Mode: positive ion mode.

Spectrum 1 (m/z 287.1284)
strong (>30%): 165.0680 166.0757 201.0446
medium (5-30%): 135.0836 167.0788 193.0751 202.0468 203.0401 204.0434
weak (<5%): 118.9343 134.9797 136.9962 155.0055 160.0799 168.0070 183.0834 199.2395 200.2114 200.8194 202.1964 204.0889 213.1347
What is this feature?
Likely 1-[(4-Chlorophenyl)phenylmethyl]piperazine, Clc1ccc(C(c2ccccc2)N2CCNCC2)cc1 (C17H19ClN2, [M+H]+). Much of the strong signal is not assigned to this ion. Retention 4.5 min.

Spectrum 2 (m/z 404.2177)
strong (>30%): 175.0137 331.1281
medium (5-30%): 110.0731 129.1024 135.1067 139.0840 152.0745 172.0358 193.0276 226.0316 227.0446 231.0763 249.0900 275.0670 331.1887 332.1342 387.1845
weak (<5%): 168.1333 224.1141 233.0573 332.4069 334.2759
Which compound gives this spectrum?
Tentative composition C19H35NO6P+. Retention 5.5 min.

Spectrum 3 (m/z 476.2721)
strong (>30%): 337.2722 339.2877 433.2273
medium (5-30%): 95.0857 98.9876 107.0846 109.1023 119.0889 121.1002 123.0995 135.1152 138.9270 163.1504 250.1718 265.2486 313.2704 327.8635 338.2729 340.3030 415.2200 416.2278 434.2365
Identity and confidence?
Tentative composition C21H44NNaO7P+. Confidence 0.58. Retention 5.9 min.
Assigned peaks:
  415.2200 = C19H37NaO6P+
  339.2877 = C19H40NaO3+
  337.2722 = C19H38NaO3+
  121.1002 = C9H13+
  107.0846 = C8H11+
  95.0857 = C7H11+

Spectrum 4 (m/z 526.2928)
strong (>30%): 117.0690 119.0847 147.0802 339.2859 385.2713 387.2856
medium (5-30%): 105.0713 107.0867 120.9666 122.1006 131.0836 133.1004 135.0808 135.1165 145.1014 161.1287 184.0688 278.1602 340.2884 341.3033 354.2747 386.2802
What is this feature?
Tentative composition C27H45NO7P+. Retention 6.0 min.

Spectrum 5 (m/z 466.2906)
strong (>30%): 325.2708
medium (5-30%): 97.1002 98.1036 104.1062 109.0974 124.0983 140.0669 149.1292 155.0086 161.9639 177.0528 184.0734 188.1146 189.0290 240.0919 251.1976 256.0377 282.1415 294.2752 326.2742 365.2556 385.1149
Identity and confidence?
Tentative composition C22H45NO7P+. Retention 6.1 min.

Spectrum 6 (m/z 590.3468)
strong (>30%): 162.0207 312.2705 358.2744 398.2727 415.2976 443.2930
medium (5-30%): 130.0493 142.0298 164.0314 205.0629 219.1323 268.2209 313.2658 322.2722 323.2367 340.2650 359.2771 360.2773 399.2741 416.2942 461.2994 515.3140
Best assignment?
C28H52N3O8S+; most likely C28H51N3O8S as [M+H]+. No structure assigned. Confidence 0.87. Retention 6.4 min.
Assigned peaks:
  515.3140 = C26H47N2O6S+
  461.2994 = C26H41N2O5+
  443.2930 = C23H43N2O4S+
  416.2942 = C21H42N3O3S+
  398.2727 = C22H40NO3S+
  358.2744 = C23H36NO2+
  313.2658 = C18H37N2S+
  312.2705 = C19H38NS+
  205.0629 = C13H7N3+•
  130.0493 = C5H8NO3+

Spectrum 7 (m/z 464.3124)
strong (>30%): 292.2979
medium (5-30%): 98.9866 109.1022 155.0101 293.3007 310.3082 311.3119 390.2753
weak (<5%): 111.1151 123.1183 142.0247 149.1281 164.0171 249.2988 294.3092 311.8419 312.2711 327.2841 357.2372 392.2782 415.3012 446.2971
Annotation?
Ion formula C23H47NO6P+; adduct and structure open. Retention 6.5 min.

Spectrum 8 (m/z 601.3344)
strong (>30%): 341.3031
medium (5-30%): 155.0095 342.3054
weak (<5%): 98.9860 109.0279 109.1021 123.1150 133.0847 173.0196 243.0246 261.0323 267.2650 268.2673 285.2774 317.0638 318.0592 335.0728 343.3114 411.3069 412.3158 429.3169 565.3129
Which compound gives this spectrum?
Ion formula C27H54O12P+; adduct and structure open. Retention 6.6 min.

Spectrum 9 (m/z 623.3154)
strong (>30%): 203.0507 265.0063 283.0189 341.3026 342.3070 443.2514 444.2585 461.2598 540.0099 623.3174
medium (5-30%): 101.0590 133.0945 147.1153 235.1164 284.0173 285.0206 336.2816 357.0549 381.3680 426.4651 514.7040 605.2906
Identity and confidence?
Ion formula C27H53NaO12P+; adduct and structure open. Another ion of the same compound would help confirm this. Retention 6.6 min.

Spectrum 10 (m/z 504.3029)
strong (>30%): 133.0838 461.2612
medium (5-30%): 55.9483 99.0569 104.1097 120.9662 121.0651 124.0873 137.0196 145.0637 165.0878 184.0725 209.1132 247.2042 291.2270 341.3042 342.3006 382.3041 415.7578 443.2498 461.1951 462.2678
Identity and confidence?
Tentative composition C23H48NNaO7P+. Retention 6.7 min.

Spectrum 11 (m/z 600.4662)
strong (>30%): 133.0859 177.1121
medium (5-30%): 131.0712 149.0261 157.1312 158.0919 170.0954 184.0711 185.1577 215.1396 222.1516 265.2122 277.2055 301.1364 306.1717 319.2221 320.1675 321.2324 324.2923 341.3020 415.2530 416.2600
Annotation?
Tentatively Polidocanol, CCCCCCCCCCCCOCCOCCOCCOCCOCCOCCOCCOCCOCCO or a related isomer (C30H62O10, [M+NH4]+). Retention 6.8 min.

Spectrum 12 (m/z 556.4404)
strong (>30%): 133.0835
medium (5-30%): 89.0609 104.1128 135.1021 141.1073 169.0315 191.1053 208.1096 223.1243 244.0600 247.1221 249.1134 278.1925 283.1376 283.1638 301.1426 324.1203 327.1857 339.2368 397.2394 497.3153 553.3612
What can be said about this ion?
C28H62NO9+; most likely C28H58O9 as [M+NH4]+. No structure assigned. Much of the strong signal is not assigned to this ion. Retention 6.8 min.

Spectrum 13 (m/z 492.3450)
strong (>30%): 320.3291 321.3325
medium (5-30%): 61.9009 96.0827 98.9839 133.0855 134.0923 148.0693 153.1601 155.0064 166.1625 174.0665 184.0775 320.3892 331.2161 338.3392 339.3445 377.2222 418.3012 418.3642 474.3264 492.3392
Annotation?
Tentative composition C25H51NO6P+. Retention 7.1 min.

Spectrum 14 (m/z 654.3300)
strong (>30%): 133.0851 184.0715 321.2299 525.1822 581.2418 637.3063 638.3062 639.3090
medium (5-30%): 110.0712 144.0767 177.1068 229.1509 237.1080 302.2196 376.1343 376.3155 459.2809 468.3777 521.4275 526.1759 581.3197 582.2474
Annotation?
Tentative composition C33H54NO8P2+. This spectrum alone may not be enough to confirm it. Retention 7.1 min.

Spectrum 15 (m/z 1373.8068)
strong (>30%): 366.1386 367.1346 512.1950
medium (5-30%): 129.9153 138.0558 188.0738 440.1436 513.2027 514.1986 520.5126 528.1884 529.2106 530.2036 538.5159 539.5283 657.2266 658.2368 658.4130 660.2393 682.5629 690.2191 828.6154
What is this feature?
Tentative composition C66H121N2O27+. Confidence 0.58. Retention 8.7 min.
Assigned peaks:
  440.1436 = C34H18N+
  366.1386 = C14H24NO10+
  138.0558 = C7H8NO2+

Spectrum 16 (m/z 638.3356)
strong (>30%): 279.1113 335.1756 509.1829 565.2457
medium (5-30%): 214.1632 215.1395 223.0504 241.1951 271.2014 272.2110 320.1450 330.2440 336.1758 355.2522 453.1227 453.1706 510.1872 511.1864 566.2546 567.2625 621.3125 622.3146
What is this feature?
Tentative composition C33H54NO7P2+. Confidence 0.58. Retention 8.9 min.
Ranked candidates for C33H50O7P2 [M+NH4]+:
  CC(C)(C)c1ccc(OP2OCC3(CO2)COP(=O)(Oc2ccc(C(C)(C)C)cc2C(C)(C)C)OC3)c(C(C)(C)C)c1, p=0.12
  none of these, p=0.88
Assigned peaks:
  621.3125 = C33H51O7P2+
  567.2625 = C29H45O7P2+
  566.2546 = C29H44O7P2+•
  565.2457 = C29H43O7P2+
  509.1829 = C25H35O7P2+
  453.1227 = C21H27O7P2+
  355.2522 = C17H41O3P2+
  336.1758 = C25H22N+
  330.2440 = C21H32NO2+
  279.1113 = C8H25O6P2+
  241.1951 = C18H25+
  223.0504 = C4H17O6P2+

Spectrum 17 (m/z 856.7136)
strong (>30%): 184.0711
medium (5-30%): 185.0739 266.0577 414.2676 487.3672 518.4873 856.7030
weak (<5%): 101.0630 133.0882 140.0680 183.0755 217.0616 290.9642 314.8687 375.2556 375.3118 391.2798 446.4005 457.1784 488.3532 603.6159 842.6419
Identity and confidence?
Tentative composition C50H99NO7P+. Retention 9.1 min.

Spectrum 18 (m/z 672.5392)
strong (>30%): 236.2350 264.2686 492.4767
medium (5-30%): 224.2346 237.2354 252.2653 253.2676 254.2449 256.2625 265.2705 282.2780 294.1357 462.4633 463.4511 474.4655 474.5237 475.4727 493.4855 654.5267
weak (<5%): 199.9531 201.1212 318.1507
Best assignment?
Tentatively the lipid HexCer 32:1;O2 (C38H73NO8, [M+H]+). Confidence 0.69. Retention 9.3 min.
Assigned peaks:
  492.4767 = C32H62NO2+
  474.4655 = C32H60NO+
  463.4511 = C31H59O2+
  282.2780 = C18H36NO+
  264.2686 = C18H34N+
  256.2625 = C16H34NO+

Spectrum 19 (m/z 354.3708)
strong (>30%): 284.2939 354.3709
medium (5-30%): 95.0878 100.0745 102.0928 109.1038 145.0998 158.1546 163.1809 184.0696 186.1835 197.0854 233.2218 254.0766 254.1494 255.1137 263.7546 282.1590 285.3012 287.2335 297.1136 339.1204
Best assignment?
C23H48NO+; most likely C23H47NO as [M+H]+. No structure assigned. Retention 9.5 min.

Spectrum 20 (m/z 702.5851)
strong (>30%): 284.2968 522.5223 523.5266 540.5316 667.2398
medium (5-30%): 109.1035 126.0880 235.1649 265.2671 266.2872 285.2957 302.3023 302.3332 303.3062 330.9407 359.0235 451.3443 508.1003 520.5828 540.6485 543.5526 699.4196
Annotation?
C40H80NO8+; most likely C40H79NO8 as [M+H]+. No structure assigned. Retention 10.1 min.

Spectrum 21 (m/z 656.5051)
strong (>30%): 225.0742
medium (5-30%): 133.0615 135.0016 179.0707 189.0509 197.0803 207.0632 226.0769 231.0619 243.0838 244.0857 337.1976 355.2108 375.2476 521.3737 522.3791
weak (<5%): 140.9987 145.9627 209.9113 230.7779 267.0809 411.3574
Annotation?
Tentative composition C37H70NO8+. This spectrum alone may not be enough to confirm it. Retention 10.2 min.

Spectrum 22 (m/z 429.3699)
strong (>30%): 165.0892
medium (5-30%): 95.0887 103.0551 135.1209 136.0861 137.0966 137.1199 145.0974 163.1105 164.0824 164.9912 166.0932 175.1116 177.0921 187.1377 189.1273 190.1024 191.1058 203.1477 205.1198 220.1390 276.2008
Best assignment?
Tentative composition C29H49O2+. Much of the strong signal is not assigned to this ion. Retention 10.5 min.

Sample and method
Species: Homo sapiens
Instrument: maXis
Preparation in this study: Sputum metabolites extracted with ethyl acetate and methanol; LC-MS/MS on a maXis qTOF; molecular networking in GNPS.
Run details: clinical group: cystic fibrosis; material: sputum
Title: Rapid Response CF94
Repository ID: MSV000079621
